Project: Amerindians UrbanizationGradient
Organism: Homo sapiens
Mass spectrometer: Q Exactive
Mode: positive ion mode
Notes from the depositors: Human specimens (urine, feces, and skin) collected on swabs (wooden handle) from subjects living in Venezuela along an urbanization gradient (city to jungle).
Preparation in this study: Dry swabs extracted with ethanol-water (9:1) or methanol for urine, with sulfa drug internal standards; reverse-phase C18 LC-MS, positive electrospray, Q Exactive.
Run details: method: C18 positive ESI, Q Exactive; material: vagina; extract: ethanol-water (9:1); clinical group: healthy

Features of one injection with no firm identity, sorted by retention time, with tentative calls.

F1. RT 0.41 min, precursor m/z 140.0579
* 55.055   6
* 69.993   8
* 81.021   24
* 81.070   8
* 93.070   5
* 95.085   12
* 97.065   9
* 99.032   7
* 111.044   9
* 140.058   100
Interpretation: Formula: undetermined. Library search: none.

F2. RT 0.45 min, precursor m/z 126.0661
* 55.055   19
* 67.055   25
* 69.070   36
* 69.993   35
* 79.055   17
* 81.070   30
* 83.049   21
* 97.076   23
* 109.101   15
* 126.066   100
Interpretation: Composition C5H8N3O+; not identified further. A better scan would help confirm this.

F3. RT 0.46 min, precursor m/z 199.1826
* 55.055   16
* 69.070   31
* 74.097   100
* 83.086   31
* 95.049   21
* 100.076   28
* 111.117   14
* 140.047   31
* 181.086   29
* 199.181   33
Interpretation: Fragments with one fitting formula: 100.076 C5H10NO+, 83.086 C6H11+, 74.097 C4H12N+, 69.070 C5H9+, 55.055 C4H7+. Formula: undetermined. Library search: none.

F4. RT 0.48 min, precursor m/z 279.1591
* 57.071   19 <C4H9+>
* 67.055   6 <C5H7+>
* 71.086   5 <C5H11+>
* 81.070   15 <C6H9+ (C10H14O4 lost)>
* 95.086   8 <C7H11+ (C9H12O4 lost)>
* 109.101   5 <C8H13+ (C8H10O4 lost)>
* 121.101   5
* 149.024   100 <C8H5O3+ (C8H18O lost)>
* 150.026   5
* 237.163   5
Interpretation: C16H23O4+; most likely C16H22O4 as [M+H]+. No structure assigned. Estimated probability 0.96.
Structure candidates for C16H22O4 [M+H]+, most likely first: Dibutyl phthalate, CCCCOC(=O)c1ccccc1C(=O)OCCCC 0.30; Diisobutyl phthalate, CC(C)COC(=O)c1ccccc1C(=O)OCC(C)C 0.08; not listed 0.62

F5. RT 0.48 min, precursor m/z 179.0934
* 55.018   9 <C3H3O+ (C5H8N4 lost)>
* 95.060   31 <C5H7N2+ (C3H4N2O lost)>
* 95.086   6
* 109.101   8
* 119.049   16
* 133.101   8
* 137.082   100 <C6H9N4+ (C2H2O lost)>
* 147.044   27
* 161.060   9
* 179.093   20 <C8H11N4O+ (precursor)>
Interpretation: Tentative composition C8H11N4O+. A better scan would help confirm this. Estimated probability 0.73.

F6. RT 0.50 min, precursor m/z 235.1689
* 57.070   14 <C4H9+ (C11H14O2 lost)>
* 71.952   3
* 81.070   4 <C6H9+ (C9H14O2 lost)>
* 88.022   12
* 95.085   5 <C7H11+ (C8H12O2 lost)>
* 105.070   6 <C8H9+ (C7H14O2 lost)>
* 107.085   3 <C8H11+ (C7H12O2 lost)>
* 133.101   5
* 179.106   27 <C11H15O2+ (C4H8 lost)>
* 235.169   100 <C15H23O2+ (precursor)>
Interpretation: Likely 3,5-Ditert-butyl-4-hydroxybenzaldehyde, CC(C)(C)c1cc(C=O)cc(C(C)(C)C)c1O or a close isomer (C15H22O2, [M+H]+). Estimated probability 0.79.
Structure candidates for C15H22O2 [M+H]+, most likely first: 3,5-Ditert-butyl-4-hydroxybenzaldehyde, CC(C)(C)c1cc(C=O)cc(C(C)(C)C)c1O 0.48; 3,5-Di-tert-butylsalicylaldehyde, CC(C)(C)c1cc(C=O)c(O)c(C(C)(C)C)c1 0.09; not listed 0.43

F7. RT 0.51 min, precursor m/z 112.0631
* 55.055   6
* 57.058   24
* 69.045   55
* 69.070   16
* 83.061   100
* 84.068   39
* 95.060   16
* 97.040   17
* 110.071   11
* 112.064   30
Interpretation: Mass differences fit CO to 84.068. Fragments with one fitting formula: 97.040 C4H5N2O+, 95.060 C5H7N2+, 83.061 C4H7N2+, 69.045 C3H5N2+, 55.055 C4H7+. Formula: undetermined. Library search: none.

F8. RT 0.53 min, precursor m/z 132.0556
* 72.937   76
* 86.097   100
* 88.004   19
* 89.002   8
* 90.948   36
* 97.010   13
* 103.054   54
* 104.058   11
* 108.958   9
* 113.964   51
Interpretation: Composition C7H6N3+; not identified further. A better scan would help confirm this. Much of the strong signal is not assigned to this ion.

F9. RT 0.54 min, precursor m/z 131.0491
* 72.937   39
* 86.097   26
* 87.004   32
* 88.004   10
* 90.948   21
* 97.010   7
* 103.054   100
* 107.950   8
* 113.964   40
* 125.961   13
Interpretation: Mass differences fit CO to 103.054. Fragments with one fitting formula: 103.054 C8H7+. Formula: undetermined. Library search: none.

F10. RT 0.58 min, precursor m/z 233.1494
* 56.050   8 <C3H6N+ (C7H15NO4 lost)>
* 58.066   3
* 74.060   100 <C3H8NO+ (C7H13NO3 lost)>
* 85.029   15 <C4H5O2+ (C6H16N2O2 lost)>
* 86.097   18 <C5H12N+ (C5H9NO4 lost)>
* 101.071   4 <C4H9N2O+ (C6H12O3 lost)>
* 132.102   29 <C6H14NO2+ (C4H7NO2 lost)>
* 187.144   19 <C9H19N2O2+ (CH2O2 lost)>
* 215.139   5 <C10H19N2O3+ (H2O lost)>
* 233.150   13 <C10H21N2O4+ (precursor)>
Interpretation: C10H21N2O4+; most likely C10H20N2O4 as [M+H]+. No structure assigned. Estimated probability 0.99.
Structure candidates for C10H20N2O4 [M+H]+, most likely first: Threonylleucine, CC(C)CC(NC(=O)C(N)C(C)O)C(=O)O 0.30; Thr-Ile, CCC(C)C(NC(=O)C(N)C(C)O)C(=O)O 0.10; not listed 0.60

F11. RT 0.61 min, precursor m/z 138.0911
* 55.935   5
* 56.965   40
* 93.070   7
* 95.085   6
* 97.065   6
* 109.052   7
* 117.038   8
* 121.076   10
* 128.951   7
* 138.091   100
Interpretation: C8H12NO+; most likely C8H11NO as [M+H]+. No structure assigned.

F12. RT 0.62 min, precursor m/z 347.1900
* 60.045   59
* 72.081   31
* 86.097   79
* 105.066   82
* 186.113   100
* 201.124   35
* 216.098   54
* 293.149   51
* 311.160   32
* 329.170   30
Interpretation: Fragments with one fitting formula: 105.066 C3H9N2O2+, 86.097 C5H12N+, 72.081 C4H10N+, 60.045 C2H6NO+. Formula: undetermined. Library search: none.

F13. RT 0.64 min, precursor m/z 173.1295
* 86.097   96 <C5H12N+ (C3H5NO2 lost)>
* 87.055   44 <C3H7N2O+ (C5H10O lost)>
* 95.086   38 <C7H11+ (CH6N2O2 lost)>
* 97.065   57 <C6H9O+ (C2H8N2O lost)>
* 109.065   43 <C7H9O+ (CH8N2O lost)>
* 122.019   61
* 127.075   37 <C7H11O2+ (CH6N2 lost)>
* 128.107   55 <C7H14NO+ (CH3NO lost)>
* 150.014   100
* 155.107   66
Interpretation: Tentative composition C8H17N2O2+. A better scan would help confirm this. Estimated probability 0.65.
Structure candidates for C8H16N2O2 [M+H]+, most likely first: N-(4-acetamidobutyl)acetamide, CC(=O)NCCCCNC(C)=O 0.20; not listed 0.80

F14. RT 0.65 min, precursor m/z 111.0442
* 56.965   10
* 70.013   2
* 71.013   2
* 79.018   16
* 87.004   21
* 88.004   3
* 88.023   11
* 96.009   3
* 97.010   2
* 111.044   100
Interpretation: Composition C6H7O2+; not identified further. A better scan would help confirm this.

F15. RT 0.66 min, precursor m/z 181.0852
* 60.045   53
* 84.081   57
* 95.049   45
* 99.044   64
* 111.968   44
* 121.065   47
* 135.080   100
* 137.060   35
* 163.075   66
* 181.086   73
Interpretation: Mass differences fit H2O to 163.075, CH2O2 to 135.080, C2H4O2 to 121.065. Fragments with one fitting formula: 135.080 C9H11O+, 121.065 C8H9O+, 99.044 C5H7O2+, 95.049 C6H7O+, 60.045 C2H6NO+. Formula: undetermined. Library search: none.
